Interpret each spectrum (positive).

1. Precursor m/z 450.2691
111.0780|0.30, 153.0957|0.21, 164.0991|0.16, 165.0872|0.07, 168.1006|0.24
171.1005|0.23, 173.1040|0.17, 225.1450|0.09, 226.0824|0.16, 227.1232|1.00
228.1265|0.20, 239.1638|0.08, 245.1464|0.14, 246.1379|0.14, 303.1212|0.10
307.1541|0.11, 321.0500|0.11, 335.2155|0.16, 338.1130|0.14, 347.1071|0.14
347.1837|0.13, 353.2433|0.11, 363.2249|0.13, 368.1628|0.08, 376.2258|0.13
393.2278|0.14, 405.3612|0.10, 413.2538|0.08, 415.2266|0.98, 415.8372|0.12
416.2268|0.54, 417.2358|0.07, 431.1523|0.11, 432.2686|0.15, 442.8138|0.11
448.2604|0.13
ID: The ion is C21H40NO9+. A better scan would help confirm this. It comes off at 4.5 min.

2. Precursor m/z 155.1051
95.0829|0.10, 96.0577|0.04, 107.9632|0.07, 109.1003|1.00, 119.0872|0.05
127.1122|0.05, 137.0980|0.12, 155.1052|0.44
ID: Neutral losses: CH2O2 to 109.1003. It comes off at 4.4 min.

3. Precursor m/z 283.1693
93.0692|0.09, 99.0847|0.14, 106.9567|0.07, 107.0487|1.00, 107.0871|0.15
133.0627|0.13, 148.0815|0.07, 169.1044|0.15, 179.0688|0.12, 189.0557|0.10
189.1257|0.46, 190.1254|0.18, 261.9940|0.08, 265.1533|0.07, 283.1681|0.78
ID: The ion is C19H23O2+. It comes off at 4.4 min.

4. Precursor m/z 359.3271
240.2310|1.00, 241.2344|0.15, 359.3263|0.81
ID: [M]+ of C20H43N2O3; probably CCCCCCCCCCCC(=O)NCCC[N+](C)(C)CC(O)CO or a near isomer. Likely class: Fatty Acyls. It comes off at 4.6 min.
Candidates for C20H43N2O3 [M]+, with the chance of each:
CCCCCCCCCCCC(=O)NCCC[N+](C)(C)CC(O)CO: 0.74
other: 0.26
Fragment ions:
240.2310 C15H30NO+
359.3263 precursor

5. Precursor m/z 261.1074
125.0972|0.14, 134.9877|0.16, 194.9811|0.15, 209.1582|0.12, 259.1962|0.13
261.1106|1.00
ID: Best ion formula, uncertain: C13H18NaO4+. A better scan would help confirm this. It comes off at 4.1 min.

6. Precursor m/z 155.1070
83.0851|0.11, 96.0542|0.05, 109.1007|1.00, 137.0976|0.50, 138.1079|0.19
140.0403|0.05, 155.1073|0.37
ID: Ion C9H15O2+, likely [M+H]+ of C9H14O2; structure open. A better scan would help confirm this. It comes off at 4.4 min.
Fragment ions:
83.0851 C6H11+ loss of C3H4O2
109.1007 C8H13+ loss of CH2O2
155.1073 precursor

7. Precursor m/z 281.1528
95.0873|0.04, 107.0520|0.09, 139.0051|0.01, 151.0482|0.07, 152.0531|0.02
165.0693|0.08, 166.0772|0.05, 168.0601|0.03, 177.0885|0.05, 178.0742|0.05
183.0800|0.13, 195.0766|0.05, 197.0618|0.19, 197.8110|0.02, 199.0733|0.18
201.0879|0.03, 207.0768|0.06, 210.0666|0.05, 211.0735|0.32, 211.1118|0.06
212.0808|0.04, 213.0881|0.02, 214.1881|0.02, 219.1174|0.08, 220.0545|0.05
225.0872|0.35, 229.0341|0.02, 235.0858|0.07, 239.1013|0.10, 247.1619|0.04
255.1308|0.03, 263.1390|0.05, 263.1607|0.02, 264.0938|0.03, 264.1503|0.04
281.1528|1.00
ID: The ion is C19H21O2+. A better scan would help confirm this. It comes off at 4.6 min.

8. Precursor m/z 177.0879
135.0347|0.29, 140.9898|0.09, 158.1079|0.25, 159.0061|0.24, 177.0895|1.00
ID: The ion is C9H14NaO2+. This ion alone may not settle the call. It comes off at 4.4 min.

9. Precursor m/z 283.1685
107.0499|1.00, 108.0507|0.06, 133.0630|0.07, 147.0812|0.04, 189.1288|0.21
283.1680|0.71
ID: The ion is C19H23O2+. A better scan would help confirm this. It comes off at 4.5 min.
Fragment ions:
107.0499 C7H7O+
283.1680 precursor

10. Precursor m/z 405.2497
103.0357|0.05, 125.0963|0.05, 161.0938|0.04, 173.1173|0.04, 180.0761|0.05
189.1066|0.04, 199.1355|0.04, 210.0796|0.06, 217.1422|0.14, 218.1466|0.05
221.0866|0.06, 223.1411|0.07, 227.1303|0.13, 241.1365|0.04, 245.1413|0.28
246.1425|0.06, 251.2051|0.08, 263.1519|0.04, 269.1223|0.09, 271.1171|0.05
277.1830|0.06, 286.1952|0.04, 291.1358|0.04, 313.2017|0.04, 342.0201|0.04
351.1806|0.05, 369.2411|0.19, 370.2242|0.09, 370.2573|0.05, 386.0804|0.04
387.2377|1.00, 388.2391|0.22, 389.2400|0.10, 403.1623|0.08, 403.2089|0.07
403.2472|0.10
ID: Best ion formula, uncertain: C20H37O8+. It comes off at 4.3 min.
Fragment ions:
125.0963 C8H13O+
173.1173 C9H17O3+
217.1422 C11H21O4+
269.1223 C10H21O8+
313.2017 C17H29O5+ loss of C3H8O3
387.2377 C20H35O7+ loss of H2O

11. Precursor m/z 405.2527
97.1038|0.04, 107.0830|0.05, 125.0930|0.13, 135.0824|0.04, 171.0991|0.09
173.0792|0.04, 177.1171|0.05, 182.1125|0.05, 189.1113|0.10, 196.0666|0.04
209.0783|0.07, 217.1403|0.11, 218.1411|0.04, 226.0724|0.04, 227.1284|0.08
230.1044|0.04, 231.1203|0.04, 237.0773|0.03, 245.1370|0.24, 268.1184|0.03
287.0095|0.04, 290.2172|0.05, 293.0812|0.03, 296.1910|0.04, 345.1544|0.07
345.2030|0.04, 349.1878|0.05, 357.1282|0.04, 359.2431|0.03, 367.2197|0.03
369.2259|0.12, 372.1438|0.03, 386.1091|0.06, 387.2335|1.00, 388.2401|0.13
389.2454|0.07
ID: Best ion formula, uncertain: C26H33N2O2+. A better scan would help confirm this. Much of the strong signal is not assigned to this ion. It comes off at 4.3 min.

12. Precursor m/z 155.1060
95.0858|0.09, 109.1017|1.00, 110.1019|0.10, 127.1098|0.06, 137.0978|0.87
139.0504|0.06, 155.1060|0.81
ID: Ion C9H15O2+, likely [M+H]+ of C9H14O2; structure open. A better scan would help confirm this. It comes off at 4.4 min.
Candidates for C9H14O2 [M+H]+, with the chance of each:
4-methyl-2-propan-2-yl-2,3-dihydropyran-6-one, CC1=CC(=O)OC(C(C)C)C1: 0.34
2-nonen-4-olide, CCCCCC1C=CC(=O)O1: 0.14
2-butan-2-yl-2,3-dihydropyran-6-one, CCC(C)C1CC=CC(=O)O1: 0.03
2-butyl-3-methyl-2H-furan-5-one, CCCCC1OC(=O)C=C1C: 0.03
2-(3-methylcyclohexen-1-yl)acetic acid, CC1C=C(CC(=O)O)CCC1: 0.03
other: 0.43
Fragment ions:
95.0858 C7H11+ loss of C2H4O2
109.1017 C8H13+ loss of CH2O2
155.1060 precursor

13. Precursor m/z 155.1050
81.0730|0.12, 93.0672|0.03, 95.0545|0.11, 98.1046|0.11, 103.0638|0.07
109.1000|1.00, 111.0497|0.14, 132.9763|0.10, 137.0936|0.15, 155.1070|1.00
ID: Neutral losses: H2O to 137.0936, CH2O2 to 109.1000. It comes off at 4.4 min.

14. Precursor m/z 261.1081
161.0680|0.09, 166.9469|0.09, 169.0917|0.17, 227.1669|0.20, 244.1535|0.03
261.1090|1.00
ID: Best ion formula, uncertain: C13H18NaO4+. A better scan would help confirm this. It comes off at 4.2 min.

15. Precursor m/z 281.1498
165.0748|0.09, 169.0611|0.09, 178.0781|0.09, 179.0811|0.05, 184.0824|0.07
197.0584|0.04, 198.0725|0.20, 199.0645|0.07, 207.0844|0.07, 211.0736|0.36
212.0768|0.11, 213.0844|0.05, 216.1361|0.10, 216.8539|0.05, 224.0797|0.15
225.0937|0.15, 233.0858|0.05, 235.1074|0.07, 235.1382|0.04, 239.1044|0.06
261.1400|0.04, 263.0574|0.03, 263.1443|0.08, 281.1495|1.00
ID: Neutral losses: C3H6 to 239.1044, C2H6O to 235.1074. It comes off at 4.6 min.

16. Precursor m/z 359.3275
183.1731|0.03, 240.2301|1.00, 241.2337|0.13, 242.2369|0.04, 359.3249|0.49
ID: [M]+ of C20H43N2O3; probably CCCCCCCCCCCC(=O)NCCC[N+](C)(C)CC(O)CO or a near isomer. Likely class: Fatty Acyls. It comes off at 4.6 min.
Candidates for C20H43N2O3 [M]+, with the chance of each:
CCCCCCCCCCCC(=O)NCCC[N+](C)(C)CC(O)CO: 0.74
other: 0.26
Fragment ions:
240.2301 C15H30NO+
359.3249 precursor

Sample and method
Sample origin: Homo sapiens
Instrument: maXis
Preparation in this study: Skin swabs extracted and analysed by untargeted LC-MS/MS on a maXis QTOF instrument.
Material: skin swab
Clinical group: healthy
Data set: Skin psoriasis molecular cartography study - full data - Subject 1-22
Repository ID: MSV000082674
